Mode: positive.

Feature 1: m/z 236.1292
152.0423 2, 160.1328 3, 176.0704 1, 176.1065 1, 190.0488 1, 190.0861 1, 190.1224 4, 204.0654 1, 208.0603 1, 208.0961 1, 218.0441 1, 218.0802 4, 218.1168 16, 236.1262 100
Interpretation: Losses from the precursor: CH2O2 to 190.1224. Low-mass fragments fit 160.1328 C8H18NO2+. Retention 103 s.

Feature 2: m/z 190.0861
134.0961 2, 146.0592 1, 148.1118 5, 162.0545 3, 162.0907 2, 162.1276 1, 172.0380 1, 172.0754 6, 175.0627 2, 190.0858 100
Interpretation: Ion C11H12NO2+, likely [M+H]+ of C11H11NO2; structure open. Retention 137 s.
Peak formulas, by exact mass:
m/z 190.0858 C11H12NO2+ (precursor)
m/z 175.0627 C10H9NO2+•
m/z 172.0754 C11H10NO+ loss of H2O
m/z 162.0907 C10H12NO+ loss of CO
m/z 162.0545 C9H8NO2+ loss of C2H4
m/z 146.0592 C9H8NO+ loss of C2H4O
m/z 134.0961 C9H12N+ loss of C2O2

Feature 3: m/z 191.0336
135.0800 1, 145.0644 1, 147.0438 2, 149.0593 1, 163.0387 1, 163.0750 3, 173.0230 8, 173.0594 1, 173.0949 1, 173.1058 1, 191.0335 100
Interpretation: Ion C10H7O4+, likely [M+H]+ of C10H6O4; structure open. Retention 165 s.
Possible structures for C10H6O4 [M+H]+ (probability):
Coumarin-3-carboxylic acid, O=C(O)c1cc2ccccc2oc1=O, p=18%
Chromone-3-carboxylic acid, O=C(O)c1coc2ccccc2c1=O, p=16%
other, p=66%
Peak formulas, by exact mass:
m/z 191.0335 C10H7O4+ (precursor)
m/z 163.0387 C9H7O3+ loss of CO
m/z 147.0438 C9H7O2+ loss of CO2

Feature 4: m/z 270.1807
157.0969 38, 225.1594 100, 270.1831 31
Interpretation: Ion C13H24N3O3+, likely [M+H]+ of C13H23N3O3; structure open. Retention 347 s.
Peak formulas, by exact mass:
m/z 270.1831 C13H24N3O3+ (precursor)
m/z 225.1594 C12H21N2O2+ loss of CH3NO
m/z 157.0969 C7H13N2O2+

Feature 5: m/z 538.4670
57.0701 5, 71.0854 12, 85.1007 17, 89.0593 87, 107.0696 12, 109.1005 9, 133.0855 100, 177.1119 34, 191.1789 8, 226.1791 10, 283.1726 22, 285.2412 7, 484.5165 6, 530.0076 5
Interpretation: Ion formula probably C29H64NO7+. Likely class: Organooxygen compounds. Retention 704 s.
Possible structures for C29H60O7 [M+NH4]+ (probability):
CCCCCCCCCCCCCCCCCOCCOCCOCCOCCOCCOCCO, p=48%
other, p=52%
Peak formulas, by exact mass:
m/z 285.2412 C17H33O3+
m/z 226.1791 C13H24NO2+
m/z 191.1789 C14H23+
m/z 109.1005 C8H13+
m/z 107.0696 C4H11O3+
m/z 85.1007 C6H13+
m/z 71.0854 C5H11+
m/z 57.0701 C4H9+

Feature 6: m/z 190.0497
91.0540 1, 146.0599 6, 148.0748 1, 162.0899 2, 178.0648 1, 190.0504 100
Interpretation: Ion C10H8NO3+, likely [M+H]+ of C10H7NO3; structure open. Retention 293 s.
Possible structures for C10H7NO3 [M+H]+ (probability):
O=C(O)c1ccc(O)c2ncccc12, p=17%
other, p=83%
Peak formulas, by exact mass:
m/z 190.0504 C10H8NO3+ (precursor)
m/z 146.0599 C9H8NO+ loss of CO2
m/z 91.0540 C7H7+ loss of C3HNO3

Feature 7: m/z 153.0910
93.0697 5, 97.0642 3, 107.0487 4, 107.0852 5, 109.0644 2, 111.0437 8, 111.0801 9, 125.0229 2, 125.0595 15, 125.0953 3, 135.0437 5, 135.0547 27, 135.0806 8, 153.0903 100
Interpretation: Ion formula C9H13O2+; adduct and structure open. Retention 50 s.
Peak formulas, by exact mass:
m/z 153.0903 C9H13O2+ (precursor)
m/z 135.0806 C9H11O+ loss of H2O
m/z 125.0953 C8H13O+ loss of CO
m/z 125.0595 C7H9O2+ loss of C2H4
m/z 111.0801 C7H11O+ loss of C2H2O
m/z 111.0437 C6H7O2+ loss of C3H6
m/z 109.0644 C7H9O+ loss of C2H4O
m/z 107.0852 C8H11+ loss of CH2O2
m/z 107.0487 C7H7O+ loss of C2H6O
m/z 97.0642 C6H9O+ loss of C3H4O
m/z 93.0697 C7H9+ loss of C2H4O2

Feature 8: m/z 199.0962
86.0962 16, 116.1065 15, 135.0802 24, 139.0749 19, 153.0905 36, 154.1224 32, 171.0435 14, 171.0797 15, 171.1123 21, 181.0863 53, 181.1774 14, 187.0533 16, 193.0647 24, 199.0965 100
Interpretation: Losses from the precursor: H2O to 181.0863, CH2O2 to 153.0905, C2H4O2 to 139.0749, CH2O2 + H2O to 135.0802. Low-mass fragments fit 153.0905 C9H13O2+, 139.0749 C8H11O2+, 135.0802 C9H11O+. Retention 194 s.

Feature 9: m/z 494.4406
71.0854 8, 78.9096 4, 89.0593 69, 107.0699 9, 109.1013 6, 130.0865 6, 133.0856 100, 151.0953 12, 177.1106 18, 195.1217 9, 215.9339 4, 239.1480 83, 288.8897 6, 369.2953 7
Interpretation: Ion C27H60NO6+, likely [M+NH4]+ of C27H56O6; structure open. Retention 696 s.
Possible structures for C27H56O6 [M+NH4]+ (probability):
CCCCCCCCCCCCCCCCCOCCOCCOCCOCCOCCO, p=39%
other, p=61%
Peak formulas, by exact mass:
m/z 239.1480 C10H23O6+
m/z 195.1217 C8H19O5+
m/z 151.0953 C6H15O4+
m/z 109.1013 C8H13+
m/z 107.0699 C4H11O3+
m/z 71.0854 C5H11+

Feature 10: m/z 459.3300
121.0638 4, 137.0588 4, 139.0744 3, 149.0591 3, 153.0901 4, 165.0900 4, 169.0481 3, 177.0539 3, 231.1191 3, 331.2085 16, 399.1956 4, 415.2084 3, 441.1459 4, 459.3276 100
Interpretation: No confident match or formula. Retention 375 s.

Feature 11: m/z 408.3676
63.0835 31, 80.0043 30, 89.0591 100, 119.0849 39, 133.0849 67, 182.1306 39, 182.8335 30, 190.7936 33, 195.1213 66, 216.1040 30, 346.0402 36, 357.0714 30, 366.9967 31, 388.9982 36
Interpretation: Ion formula probably C22H50NO5+. Retention 582 s.

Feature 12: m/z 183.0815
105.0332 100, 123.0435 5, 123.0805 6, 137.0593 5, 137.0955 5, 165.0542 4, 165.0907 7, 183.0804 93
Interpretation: Unassigned. Retention 23 s.

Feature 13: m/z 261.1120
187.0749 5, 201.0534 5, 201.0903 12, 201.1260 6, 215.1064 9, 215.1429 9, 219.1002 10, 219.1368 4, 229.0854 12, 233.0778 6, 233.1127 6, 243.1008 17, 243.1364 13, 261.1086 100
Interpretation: Ion formula probably C15H17O4+. This scan alone may not settle the call. Retention 377 s.
Peak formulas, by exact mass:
m/z 261.1086 C15H17O4+ (precursor)
m/z 243.1008 C15H15O3+ loss of H2O
m/z 229.0854 C14H13O3+ loss of CH4O
m/z 219.1002 C13H15O3+ loss of C2H2O
m/z 215.1064 C14H15O2+ loss of CH2O2
m/z 201.0903 C13H13O2+ loss of C2H4O2
m/z 201.0534 C12H9O3+ loss of C3H8O
m/z 187.0749 C12H11O2+ loss of C3H6O2

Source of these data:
Source given for the study: environmental samples
Mass spectrometer: LTQ Orbitrap Elite
Method: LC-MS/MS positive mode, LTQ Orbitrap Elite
Latitude and longitude as deposited: 32.54 N, 117.12 W
Setting: coastal air
Site: Border Field
Material: aerosol
Dataset: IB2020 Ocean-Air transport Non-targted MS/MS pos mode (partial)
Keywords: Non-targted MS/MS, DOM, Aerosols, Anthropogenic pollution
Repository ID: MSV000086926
